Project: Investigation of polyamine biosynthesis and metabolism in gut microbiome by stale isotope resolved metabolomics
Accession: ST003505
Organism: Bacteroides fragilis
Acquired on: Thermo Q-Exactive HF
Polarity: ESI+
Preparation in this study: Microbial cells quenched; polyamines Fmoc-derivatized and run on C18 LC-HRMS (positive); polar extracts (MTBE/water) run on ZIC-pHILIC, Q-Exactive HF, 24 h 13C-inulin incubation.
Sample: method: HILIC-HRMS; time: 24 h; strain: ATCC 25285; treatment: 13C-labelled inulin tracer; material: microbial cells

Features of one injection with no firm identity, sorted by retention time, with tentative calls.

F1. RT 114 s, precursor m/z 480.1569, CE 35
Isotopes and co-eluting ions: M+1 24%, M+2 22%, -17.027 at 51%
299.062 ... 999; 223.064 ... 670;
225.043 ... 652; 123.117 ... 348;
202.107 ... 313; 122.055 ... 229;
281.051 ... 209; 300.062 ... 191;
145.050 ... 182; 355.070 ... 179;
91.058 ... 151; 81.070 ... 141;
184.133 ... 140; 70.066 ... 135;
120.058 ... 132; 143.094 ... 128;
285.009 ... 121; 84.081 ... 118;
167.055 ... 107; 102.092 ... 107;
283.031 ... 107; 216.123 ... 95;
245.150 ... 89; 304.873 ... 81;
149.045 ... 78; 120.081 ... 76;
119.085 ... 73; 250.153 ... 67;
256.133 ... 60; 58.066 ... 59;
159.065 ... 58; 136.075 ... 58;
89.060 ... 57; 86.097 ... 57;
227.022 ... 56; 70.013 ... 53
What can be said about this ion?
Fragments with one fitting formula: 149.045 C5H9O5+, 123.117 C9H15+, 120.081 C8H10N+, 119.085 C9H11+, 102.092 C5H12NO+, 89.060 C4H9O2+, 86.097 C5H12N+, 84.081 C5H10N+, 81.070 C6H9+, 70.066 C4H8N+.

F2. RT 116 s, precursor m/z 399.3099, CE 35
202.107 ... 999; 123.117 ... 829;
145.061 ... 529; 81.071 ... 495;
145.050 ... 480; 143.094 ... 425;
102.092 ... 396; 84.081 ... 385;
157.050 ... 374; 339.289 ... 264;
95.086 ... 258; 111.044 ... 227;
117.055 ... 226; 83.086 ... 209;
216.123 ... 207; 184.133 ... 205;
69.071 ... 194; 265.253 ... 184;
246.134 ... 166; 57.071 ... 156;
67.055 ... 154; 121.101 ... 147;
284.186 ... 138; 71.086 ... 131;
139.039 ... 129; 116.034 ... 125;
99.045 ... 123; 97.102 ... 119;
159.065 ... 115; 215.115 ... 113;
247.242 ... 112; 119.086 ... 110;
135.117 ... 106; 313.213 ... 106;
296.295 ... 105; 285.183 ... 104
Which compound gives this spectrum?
Fragments with one fitting formula: 145.061 C5H9N2O3+, 139.039 C7H7O3+, 135.117 C10H15+, 123.117 C9H15+, 121.101 C9H13+, 119.086 C9H11+, 117.055 C5H9O3+, 116.034 C4H6NO3+, 111.044 C6H7O2+, 102.092 C5H12NO+, 99.045 C5H7O2+, 97.102 C7H13+, 95.086 C7H11+, 84.081 C5H10N+, 83.086 C6H11+, 81.071 C6H9+, 69.071 C5H9+, 67.055 C5H7+. Commonly read as 84.081 (lysine or pipecolate immonium), though other structures fit. The spectrum may be mixed.

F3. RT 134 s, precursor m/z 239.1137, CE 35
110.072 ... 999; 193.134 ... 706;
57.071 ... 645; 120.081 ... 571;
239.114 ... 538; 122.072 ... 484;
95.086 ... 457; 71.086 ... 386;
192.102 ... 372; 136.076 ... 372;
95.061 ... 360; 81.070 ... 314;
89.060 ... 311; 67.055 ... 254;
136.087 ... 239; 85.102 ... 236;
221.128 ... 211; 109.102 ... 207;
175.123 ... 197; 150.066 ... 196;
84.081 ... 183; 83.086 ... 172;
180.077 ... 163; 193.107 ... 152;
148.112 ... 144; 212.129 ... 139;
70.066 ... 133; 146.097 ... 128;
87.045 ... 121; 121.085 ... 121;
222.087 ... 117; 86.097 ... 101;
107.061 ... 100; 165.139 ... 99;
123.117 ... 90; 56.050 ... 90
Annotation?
Ion formula probably C10H15N4O3+. The spectrum may be mixed.
Assigned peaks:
56.050: C3H6N+
57.071: C4H9+
67.055: C5H7+
70.066: C4H8N+
71.086: C5H11+
81.070: C6H9+
83.086: C6H11+
84.081: C5H10N+
85.102: C6H13+
86.097: C5H12N+
87.045: C4H7O2+
89.060: C4H9O2+
95.061: C5H7N2+
95.086: C7H11+
107.061: C6H7N2+
109.102: C8H13+
110.072: C5H8N3+
120.081: C8H10N+
122.072: C6H8N3+
136.076: C8H10NO+
136.087: C7H10N3+
150.066: C7H8N3O+
180.077: C8H10N3O2+
192.102: C9H12N4O+•
222.087: C10H12N3O3+
239.114: precursor

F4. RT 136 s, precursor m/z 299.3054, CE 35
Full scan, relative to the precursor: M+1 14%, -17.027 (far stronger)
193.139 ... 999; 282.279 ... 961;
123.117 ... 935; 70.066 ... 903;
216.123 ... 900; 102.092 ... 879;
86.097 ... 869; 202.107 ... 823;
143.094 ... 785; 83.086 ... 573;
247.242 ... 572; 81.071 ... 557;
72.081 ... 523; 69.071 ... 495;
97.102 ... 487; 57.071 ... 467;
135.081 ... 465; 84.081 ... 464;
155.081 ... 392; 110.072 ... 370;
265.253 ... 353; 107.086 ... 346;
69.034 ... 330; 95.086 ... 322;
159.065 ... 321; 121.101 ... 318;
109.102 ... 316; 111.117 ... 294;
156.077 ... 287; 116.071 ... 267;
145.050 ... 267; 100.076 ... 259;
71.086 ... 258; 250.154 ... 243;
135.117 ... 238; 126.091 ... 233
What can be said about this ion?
Ion formula probably C18H39N2O+.
Assigned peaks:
57.071: C4H9+
69.034: C4H5O+
69.071: C5H9+
70.066: C4H8N+
71.086: C5H11+
72.081: C4H10N+
81.071: C6H9+
83.086: C6H11+
84.081: C5H10N+
86.097: C5H12N+
95.086: C7H11+
97.102: C7H13+
100.076: C5H10NO+
102.092: C5H12NO+
107.086: C8H11+
109.102: C8H13+
111.117: C8H15+
121.101: C9H13+
123.117: C9H15+
126.091: C7H12NO+
135.117: C10H15+
282.279: C18H36NO+

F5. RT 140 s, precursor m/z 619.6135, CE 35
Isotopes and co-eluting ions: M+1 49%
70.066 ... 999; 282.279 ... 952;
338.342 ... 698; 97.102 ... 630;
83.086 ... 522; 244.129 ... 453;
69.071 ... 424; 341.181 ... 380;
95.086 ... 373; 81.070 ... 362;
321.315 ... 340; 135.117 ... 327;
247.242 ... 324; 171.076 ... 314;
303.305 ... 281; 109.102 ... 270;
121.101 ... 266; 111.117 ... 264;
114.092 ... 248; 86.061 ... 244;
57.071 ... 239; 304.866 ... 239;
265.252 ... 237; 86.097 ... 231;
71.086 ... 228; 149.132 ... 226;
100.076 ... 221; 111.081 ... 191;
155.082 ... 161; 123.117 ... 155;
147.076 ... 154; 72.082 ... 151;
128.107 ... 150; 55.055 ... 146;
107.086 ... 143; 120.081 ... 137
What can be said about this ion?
Ion formula probably C40H79N2O2+.
Assigned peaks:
55.055: C4H7+
57.071: C4H9+
69.071: C5H9+
70.066: C4H8N+
71.086: C5H11+
72.082: C4H10N+
81.070: C6H9+
83.086: C6H11+
86.061: C4H8NO+
86.097: C5H12N+
95.086: C7H11+
97.102: C7H13+
100.076: C5H10NO+
107.086: C8H11+
109.102: C8H13+
111.081: C7H11O+
111.117: C8H15+
114.092: C6H12NO+
120.081: C8H10N+
121.101: C9H13+
123.117: C9H15+
128.107: C7H14NO+
135.117: C10H15+
149.132: C11H17+
155.082: C7H11N2O2+
247.242: C18H31+
265.252: C18H33O+
282.279: C18H36NO+
303.305: C22H39+
321.315: C22H41O+
338.342: C22H44NO+

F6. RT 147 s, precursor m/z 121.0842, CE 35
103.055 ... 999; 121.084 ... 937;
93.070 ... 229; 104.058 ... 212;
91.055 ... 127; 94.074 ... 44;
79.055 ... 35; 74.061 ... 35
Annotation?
Composition C8H10N+; not identified further. The selected precursor is its M+1 isotope peak.

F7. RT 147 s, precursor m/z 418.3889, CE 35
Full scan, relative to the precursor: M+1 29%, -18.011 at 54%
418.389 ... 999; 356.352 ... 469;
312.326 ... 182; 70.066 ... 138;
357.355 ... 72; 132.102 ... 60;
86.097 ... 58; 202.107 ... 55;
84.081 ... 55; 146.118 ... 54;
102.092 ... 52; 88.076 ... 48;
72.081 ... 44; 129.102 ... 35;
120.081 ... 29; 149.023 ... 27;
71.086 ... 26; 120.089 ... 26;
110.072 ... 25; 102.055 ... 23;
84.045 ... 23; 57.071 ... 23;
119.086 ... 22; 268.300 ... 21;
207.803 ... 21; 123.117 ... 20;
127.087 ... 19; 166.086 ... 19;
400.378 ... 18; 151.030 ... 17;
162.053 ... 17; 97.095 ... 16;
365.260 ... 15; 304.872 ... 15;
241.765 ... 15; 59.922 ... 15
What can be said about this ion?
Ion formula probably C24H52NO4+. Class: Organonitrogen compounds.
Assigned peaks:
57.071: C4H9+
70.066: C4H8N+
71.086: C5H11+
72.081: C4H10N+
84.045: C4H6NO+
84.081: C5H10N+
86.097: C5H12N+
88.076: C4H10NO+
102.055: C4H8NO2+
102.092: C5H12NO+
119.086: C9H11+
120.081: C8H10N+
123.117: C9H15+
132.102: C6H14NO2+
146.118: C7H16NO2+
268.300: C18H38N+
312.326: C20H42NO+
356.352: C22H46NO2+
418.389: precursor

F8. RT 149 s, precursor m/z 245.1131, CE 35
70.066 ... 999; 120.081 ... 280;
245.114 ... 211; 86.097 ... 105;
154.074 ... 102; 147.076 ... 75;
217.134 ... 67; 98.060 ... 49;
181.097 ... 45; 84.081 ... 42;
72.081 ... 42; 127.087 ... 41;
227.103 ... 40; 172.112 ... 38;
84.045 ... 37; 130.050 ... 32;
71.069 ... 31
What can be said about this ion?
Ion formula probably C10H17N2O5+. This spectrum alone may not be enough to confirm it. The spectrum may be mixed.
Chance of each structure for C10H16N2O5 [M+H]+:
Prolylglutamic acid, O=C(O)CCC(NC(=O)C1CCCN1)C(=O)O: 45%
something else: 55%
Assigned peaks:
70.066: C4H8N+
72.081: C4H10N+
84.081: C5H10N+
86.097: C5H12N+
98.060: C5H8NO+
120.081: C8H10N+
127.087: C6H11N2O+
147.076: C5H11N2O3+
154.074: C7H10N2O2+•
181.097: C9H13N2O2+
245.114: precursor

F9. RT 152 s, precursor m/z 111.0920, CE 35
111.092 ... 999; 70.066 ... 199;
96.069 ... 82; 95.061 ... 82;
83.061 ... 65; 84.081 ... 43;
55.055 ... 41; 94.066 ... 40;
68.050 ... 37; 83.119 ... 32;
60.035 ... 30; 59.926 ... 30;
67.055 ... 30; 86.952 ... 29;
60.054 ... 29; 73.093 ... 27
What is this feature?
Ion formula probably C6H11N2+.
Assigned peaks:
55.055: C4H7+
67.055: C5H7+
68.050: C4H6N+
70.066: C4H8N+
83.061: C4H7N2+
84.081: C5H10N+
94.066: C6H8N+
95.061: C5H7N2+
111.092: precursor

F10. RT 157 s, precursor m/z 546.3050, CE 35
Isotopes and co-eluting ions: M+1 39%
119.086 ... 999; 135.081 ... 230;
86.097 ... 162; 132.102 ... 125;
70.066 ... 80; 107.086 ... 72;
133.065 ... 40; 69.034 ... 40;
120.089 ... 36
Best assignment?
Fragments with one fitting formula: 135.081 C9H11O+, 132.102 C6H14NO2+, 119.086 C9H11+, 107.086 C8H11+, 86.097 C5H12N+, 70.066 C4H8N+. Commonly read as 86.097 (leucine or isoleucine immonium), though other structures fit.

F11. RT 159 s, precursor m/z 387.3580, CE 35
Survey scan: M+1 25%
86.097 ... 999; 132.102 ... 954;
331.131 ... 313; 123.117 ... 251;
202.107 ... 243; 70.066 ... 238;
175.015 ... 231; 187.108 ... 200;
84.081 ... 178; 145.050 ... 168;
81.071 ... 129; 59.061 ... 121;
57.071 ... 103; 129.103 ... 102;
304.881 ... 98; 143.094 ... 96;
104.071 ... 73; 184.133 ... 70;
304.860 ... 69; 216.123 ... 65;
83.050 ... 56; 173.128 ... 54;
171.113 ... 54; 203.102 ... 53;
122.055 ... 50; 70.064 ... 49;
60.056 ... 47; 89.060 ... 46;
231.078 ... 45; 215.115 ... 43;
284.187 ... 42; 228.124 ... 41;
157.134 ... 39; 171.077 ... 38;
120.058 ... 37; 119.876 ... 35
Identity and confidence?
Fragments with one fitting formula: 171.113 C8H15N2O2+, 145.050 C6H9O4+, 132.102 C6H14NO2+, 129.103 C6H13N2O+, 123.117 C9H15+, 104.071 C4H10NO2+, 86.097 C5H12N+, 84.081 C5H10N+, 83.050 C5H7O+, 81.071 C6H9+, 70.066 C4H8N+. Commonly read as 86.097 (leucine or isoleucine immonium), 84.081 (lysine or pipecolate immonium), 70.066 (proline immonium), though other structures fit.

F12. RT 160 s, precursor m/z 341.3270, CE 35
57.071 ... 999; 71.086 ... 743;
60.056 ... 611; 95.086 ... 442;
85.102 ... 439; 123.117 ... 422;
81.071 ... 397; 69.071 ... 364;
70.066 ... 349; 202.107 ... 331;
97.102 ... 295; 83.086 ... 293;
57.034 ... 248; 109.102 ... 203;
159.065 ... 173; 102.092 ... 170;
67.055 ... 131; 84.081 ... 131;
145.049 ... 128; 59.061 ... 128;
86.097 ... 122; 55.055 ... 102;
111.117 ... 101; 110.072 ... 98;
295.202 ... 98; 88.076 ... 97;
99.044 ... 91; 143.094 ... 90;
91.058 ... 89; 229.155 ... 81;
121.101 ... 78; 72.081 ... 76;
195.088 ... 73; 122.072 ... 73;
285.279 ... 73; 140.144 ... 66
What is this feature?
Ion formula probably C19H41N4O+. This spectrum alone may not be enough to confirm it. The spectrum may be mixed.
Chance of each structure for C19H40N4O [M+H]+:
N-[4-(diaminomethylideneamino)butyl]tetradecanamide, CCCCCCCCCCCCCC(=O)NCCCCN=C(N)N: 13%
something else: 87%
Assigned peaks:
55.055: C4H7+
57.034: C3H5O+
57.071: C4H9+
59.061: C2H7N2+
67.055: C5H7+
69.071: C5H9+
70.066: C4H8N+
71.086: C5H11+
72.081: C4H10N+
81.071: C6H9+
83.086: C6H11+
84.081: C5H10N+
85.102: C6H13+
86.097: C5H12N+
88.076: C4H10NO+
95.086: C7H11+
97.102: C7H13+
102.092: C5H12NO+
109.102: C8H13+
110.072: C5H8N3+
111.117: C8H15+
121.101: C9H13+
122.072: C6H8N3+
123.117: C9H15+
140.144: C9H18N+
143.094: C5H11N4O+

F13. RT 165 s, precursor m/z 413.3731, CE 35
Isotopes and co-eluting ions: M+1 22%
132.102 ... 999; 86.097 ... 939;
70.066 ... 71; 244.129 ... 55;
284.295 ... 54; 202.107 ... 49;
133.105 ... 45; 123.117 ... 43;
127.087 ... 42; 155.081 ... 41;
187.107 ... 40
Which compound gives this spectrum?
Ion formula probably C24H49N2O3+. Class: Carboxylic acids and derivatives.
Assigned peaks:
70.066: C4H8N+
86.097: C5H12N+
123.117: C9H15+
127.087: C6H11N2O+
132.102: C6H14NO2+
155.081: C7H11N2O2+
187.107: C8H15N2O3+
284.295: C18H38NO+

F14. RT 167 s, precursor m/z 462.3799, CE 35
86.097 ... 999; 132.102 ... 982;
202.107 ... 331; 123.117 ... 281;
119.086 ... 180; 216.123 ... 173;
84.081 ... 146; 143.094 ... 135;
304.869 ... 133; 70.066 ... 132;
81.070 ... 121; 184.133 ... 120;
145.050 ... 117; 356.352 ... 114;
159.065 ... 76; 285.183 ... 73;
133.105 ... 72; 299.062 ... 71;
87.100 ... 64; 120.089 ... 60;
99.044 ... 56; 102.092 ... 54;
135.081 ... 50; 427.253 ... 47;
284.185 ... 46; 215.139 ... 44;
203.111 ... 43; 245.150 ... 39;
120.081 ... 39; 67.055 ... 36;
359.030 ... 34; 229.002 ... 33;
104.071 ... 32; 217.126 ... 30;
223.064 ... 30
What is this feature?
Fragments with one fitting formula: 135.081 C9H11O+, 132.102 C6H14NO2+, 123.117 C9H15+, 119.086 C9H11+, 102.092 C5H12NO+, 99.044 C5H7O2+, 86.097 C5H12N+, 84.081 C5H10N+, 81.070 C6H9+, 70.066 C4H8N+. Commonly read as 86.097 (leucine or isoleucine immonium), though other structures fit. Candidate ion formulas, none certain: C25H52NO6+ (score 0.37, explains 80%). The spectrum may be mixed.

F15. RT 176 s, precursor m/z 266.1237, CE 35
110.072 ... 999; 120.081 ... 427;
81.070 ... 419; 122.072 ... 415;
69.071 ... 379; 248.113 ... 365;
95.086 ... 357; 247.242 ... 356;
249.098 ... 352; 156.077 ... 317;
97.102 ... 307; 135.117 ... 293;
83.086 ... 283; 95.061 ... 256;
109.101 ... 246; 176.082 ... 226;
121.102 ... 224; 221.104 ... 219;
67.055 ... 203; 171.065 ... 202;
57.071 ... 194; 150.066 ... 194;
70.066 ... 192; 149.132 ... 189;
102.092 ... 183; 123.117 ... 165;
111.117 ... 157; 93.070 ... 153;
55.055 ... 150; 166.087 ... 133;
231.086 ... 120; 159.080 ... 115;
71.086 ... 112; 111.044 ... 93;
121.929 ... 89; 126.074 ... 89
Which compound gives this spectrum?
Mass differences fit NH3 to 249.098, H2O to 248.113, H2O + NH3 to 231.086, CH3NO to 221.104. Fragments with one fitting formula: 156.077 C6H10N3O2+, 150.066 C7H8N3O+, 122.072 C6H8N3+, 110.072 C5H8N3+, 102.092 C5H12NO+, 95.061 C5H7N2+, 71.086 C5H11+, 70.066 C4H8N+. Commonly read as 110.072 (histidine immonium), 70.066 (proline immonium), though other structures fit. Candidate ion formulas, none certain: C11H16N5O3+ (score 0.30, explains 76%).

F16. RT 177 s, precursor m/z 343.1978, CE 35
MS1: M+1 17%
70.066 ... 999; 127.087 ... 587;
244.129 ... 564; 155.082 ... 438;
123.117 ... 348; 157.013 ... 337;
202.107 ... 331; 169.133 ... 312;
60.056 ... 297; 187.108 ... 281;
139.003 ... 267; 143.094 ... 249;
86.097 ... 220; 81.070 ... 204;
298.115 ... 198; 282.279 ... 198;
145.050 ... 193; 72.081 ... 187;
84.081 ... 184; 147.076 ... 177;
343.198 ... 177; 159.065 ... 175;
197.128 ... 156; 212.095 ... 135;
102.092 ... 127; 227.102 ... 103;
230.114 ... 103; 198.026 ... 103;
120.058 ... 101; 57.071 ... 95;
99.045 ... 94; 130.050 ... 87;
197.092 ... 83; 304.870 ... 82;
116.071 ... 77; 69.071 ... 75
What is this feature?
Ion formula probably C15H27N4O5+.
Assigned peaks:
57.071: C4H9+
69.071: C5H9+
70.066: C4H8N+
72.081: C4H10N+
81.070: C6H9+
84.081: C5H10N+
86.097: C5H12N+
99.045: C5H7O2+
102.092: C5H12NO+
116.071: C5H10NO2+
120.058: C8H8O+•
123.117: C9H15+
127.087: C6H11N2O+
130.050: C5H8NO3+
145.050: C6H9O4+
147.076: C5H11N2O3+
155.082: C7H11N2O2+
157.013: C6H5O5+
159.065: C7H11O4+
169.133: C9H17N2O+
187.108: C8H15N2O3+
197.092: C9H13N2O3+
197.128: C10H17N2O2+
202.107: C9H16NO4+
212.095: C13H12N2O+•
227.102: C10H15N2O4+
230.114: C9H16N3O4+
244.129: C10H18N3O4+
343.198: precursor
